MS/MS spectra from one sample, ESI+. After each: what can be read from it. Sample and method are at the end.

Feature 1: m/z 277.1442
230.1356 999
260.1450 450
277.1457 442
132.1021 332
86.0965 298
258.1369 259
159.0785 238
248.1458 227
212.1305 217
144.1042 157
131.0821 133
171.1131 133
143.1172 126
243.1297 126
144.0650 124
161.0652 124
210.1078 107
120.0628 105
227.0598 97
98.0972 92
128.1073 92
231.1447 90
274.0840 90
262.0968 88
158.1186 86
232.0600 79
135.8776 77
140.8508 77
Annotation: Small ions: 132.1021 C6H14NO2+, 128.1073 C7H14NO+, 98.0972 C6H12N+, 86.0965 C5H12N+. Elutes at 43 s.

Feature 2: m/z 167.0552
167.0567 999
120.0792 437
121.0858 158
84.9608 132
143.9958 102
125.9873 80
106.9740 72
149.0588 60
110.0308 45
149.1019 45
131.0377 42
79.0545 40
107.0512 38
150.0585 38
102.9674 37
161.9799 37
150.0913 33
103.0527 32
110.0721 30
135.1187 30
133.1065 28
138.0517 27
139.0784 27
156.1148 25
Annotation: Best ion formula, uncertain: C6H7N4O2+. This spectrum alone may not be enough to confirm it. Elutes at 96 s.

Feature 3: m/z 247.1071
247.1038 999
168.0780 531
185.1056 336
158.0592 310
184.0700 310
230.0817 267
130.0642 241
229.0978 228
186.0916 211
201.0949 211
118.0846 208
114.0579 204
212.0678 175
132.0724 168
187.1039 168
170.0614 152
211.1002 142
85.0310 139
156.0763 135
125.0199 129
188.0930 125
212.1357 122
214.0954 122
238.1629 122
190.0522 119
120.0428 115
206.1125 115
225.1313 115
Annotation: Precursor loses NH3 to 230.0817. Elutes at 135 s.

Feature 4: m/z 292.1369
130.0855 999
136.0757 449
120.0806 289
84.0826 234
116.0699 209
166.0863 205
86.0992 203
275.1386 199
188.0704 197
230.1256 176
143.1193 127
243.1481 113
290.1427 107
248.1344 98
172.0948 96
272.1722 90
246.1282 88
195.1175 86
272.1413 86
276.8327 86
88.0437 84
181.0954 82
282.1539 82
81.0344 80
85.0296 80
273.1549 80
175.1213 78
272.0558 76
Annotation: Precursor loses C6H10O5 to 130.0855. Ranked ion formulas (unconfirmed): C12H22NO7+ 0.59; C16H22NO2S+ 0.10. The first would be C12H21NO7 as [M+H]+. Assuming C12H22NO7+: assigned ions: 188.0704 C11H10NO2+, 172.0948 C8H14NO3+, 166.0863 C9H12NO2+, 136.0757 C8H10NO+, 130.0855 C6H12NO2+, 120.0806 C8H10N+, 116.0699 C5H10NO2+, 81.0344 C5H5O+. Elutes at 138 s.

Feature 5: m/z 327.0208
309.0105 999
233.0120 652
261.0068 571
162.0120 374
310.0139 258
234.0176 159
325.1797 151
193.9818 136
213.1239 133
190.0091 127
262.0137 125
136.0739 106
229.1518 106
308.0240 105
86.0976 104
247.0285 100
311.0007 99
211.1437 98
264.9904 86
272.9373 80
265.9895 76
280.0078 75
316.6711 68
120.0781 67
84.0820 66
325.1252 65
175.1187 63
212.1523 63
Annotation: Precursor loses H2O to 309.0105. Ranked ion formulas (unconfirmed): C12H12N2O5PS+ 0.12. Elutes at 138 s.

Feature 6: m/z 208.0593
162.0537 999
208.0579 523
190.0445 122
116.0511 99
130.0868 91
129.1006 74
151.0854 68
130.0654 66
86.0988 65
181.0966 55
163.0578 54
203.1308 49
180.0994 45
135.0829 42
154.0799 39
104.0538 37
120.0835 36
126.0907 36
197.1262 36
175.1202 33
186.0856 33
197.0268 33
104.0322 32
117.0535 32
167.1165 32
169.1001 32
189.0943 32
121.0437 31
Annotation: C10H10NO4+; most likely C10H9NO4 as [M+H]+. No structure assigned. Confidence 0.81. Elutes at 140 s.
Annotated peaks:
  130.0654 C9H8N+ (loss of CH2O4)
  162.0537 C9H8NO2+ (loss of CH2O2)
  208.0579 C10H10NO4+ precursor

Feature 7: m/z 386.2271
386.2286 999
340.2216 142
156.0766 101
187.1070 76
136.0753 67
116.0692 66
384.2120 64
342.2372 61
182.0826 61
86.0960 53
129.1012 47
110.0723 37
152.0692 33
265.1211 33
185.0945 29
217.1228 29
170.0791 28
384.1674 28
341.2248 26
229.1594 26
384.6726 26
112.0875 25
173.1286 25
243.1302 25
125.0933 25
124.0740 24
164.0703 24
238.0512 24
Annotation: Best ion formula, uncertain: C18H32N3O6+. This scan alone may not settle the call. Confidence 0.62. Elutes at 141 s.
Annotated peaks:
  86.0960 C5H12N+
  116.0692 C5H10NO2+
  124.0740 C7H10NO+
  129.1012 C6H13N2O+
  136.0753 C8H10NO+
  152.0692 C8H10NO2+
  156.0766 C6H10N3O2+
  164.0703 C9H10NO2+
  170.0791 C8H12NO3+
  173.1286 C8H17N2O2+
  185.0945 C13H13O+
  187.1070 C8H15N2O3+
  229.1594 C16H21O+
  340.2216 C17H30N3O4+ (loss of CH2O2)
  342.2372 C17H32N3O4+ (loss of CO2)
  386.2286 C18H32N3O6+ precursor

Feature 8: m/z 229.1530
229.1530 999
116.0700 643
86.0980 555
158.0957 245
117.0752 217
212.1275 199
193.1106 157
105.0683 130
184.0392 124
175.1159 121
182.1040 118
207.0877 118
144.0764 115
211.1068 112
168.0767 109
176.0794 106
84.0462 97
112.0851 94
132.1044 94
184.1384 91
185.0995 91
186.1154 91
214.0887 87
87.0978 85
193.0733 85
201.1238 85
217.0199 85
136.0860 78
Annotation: C11H21N2O3+; most likely C11H20N2O3 as [M+H]+. No structure assigned. Elutes at 142 s.

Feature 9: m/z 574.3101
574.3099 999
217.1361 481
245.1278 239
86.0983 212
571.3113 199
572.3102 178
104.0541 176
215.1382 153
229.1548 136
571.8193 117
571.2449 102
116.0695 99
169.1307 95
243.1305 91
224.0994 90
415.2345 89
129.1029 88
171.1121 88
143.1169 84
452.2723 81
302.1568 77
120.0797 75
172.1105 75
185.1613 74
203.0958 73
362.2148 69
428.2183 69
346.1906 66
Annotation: Small ions: 129.1029 C6H13N2O+, 116.0695 C5H10NO2+. Elutes at 173 s.

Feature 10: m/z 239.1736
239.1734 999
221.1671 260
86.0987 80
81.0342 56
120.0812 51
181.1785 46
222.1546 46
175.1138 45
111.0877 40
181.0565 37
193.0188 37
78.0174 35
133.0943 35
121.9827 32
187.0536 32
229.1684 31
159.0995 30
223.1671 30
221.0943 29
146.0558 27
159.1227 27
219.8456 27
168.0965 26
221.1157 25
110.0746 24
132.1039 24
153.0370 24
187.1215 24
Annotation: No annotation. Elutes at 176 s.

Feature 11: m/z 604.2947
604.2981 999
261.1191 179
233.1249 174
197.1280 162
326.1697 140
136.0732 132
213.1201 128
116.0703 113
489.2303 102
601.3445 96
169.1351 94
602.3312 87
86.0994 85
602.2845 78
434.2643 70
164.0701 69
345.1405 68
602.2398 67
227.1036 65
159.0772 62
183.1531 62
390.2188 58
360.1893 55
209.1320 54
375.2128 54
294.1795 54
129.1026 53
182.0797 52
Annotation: C29H42N5O9+; most likely C29H41N5O9 as [M+H]+. No structure assigned. Confidence 0.75. Elutes at 180 s.
Annotated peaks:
  116.0703 C5H10NO2+
  129.1026 C6H13N2O+
  164.0701 C9H10NO2+
  182.0797 C9H12NO3+
  197.1280 C10H17N2O2+
  209.1320 C16H17+
  213.1201 C5H17N4O5+
  261.1191 C9H17N4O5+
  294.1795 C15H24N3O3+
  326.1697 C15H24N3O5+
  489.2303 C24H33N4O7+
  604.2981 C29H42N5O9+ precursor
Structure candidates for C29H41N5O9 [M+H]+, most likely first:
  0.38 beta-casochemotide-1, CC(C)C(NC(=O)C1CCCN1C(=O)C(N)Cc1ccc(O)cc1)C(=O)NC(CCC(=O)O)C(=O)N1CCCC1C(=O)O
  0.62 none of these

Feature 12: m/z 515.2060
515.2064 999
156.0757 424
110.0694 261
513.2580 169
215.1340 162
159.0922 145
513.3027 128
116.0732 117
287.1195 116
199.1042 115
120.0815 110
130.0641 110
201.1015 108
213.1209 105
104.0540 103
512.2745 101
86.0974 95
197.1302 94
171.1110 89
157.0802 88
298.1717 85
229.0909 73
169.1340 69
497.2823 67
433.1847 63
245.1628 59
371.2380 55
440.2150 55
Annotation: Small ions: 169.1340 C9H17N2O+, 120.0815 C8H10N+, 86.0974 C5H12N+. Elutes at 187 s.

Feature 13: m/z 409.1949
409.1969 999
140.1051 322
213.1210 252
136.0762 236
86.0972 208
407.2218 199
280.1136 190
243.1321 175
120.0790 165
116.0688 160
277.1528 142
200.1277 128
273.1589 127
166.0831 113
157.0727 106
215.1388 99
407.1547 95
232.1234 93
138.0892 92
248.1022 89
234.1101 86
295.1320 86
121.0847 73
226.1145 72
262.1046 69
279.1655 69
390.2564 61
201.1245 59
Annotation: Precursor loses C5H8O4 to 277.1528. Small ions: 136.0762 C8H10NO+, 116.0688 C5H10NO2+, 86.0972 C5H12N+. Ranked ion formulas (unconfirmed): C20H29N2O7+ 0.08. Elutes at 189 s.

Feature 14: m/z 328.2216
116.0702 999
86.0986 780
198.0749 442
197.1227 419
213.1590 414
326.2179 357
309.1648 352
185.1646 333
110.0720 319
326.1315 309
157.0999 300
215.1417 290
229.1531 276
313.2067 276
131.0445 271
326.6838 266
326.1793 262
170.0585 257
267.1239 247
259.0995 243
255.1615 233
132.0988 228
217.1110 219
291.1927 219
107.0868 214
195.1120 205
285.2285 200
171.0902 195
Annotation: Small ions: 116.0702 C5H10NO2+. Elutes at 189 s.

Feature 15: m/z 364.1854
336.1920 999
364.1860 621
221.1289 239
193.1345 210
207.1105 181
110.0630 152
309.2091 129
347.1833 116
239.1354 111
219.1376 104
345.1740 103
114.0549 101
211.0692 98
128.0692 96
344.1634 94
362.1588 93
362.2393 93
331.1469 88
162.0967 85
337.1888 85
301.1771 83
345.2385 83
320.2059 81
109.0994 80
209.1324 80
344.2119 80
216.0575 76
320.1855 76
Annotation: Composition C18H26N3O5+; not identified further. This scan alone may not settle the call. Confidence 0.90. Elutes at 226 s.
Annotated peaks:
  109.0994 C8H13+
  114.0549 C5H8NO2+
  128.0692 C6H10NO2+
  207.1105 C11H15N2O2+
  209.1324 C16H17+
  211.0692 C9H11N2O4+
  219.1376 C14H19O2+
  221.1289 C12H17N2O2+
  336.1920 C17H26N3O4+ (loss of CO)
  364.1860 C18H26N3O5+ precursor

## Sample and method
Organism or sample type: Mus musculus
Instrument: maXis
Preparation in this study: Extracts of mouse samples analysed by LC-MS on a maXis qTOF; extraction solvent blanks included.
Genotype: IgHEL transgenic
Model: STAM
Dataset: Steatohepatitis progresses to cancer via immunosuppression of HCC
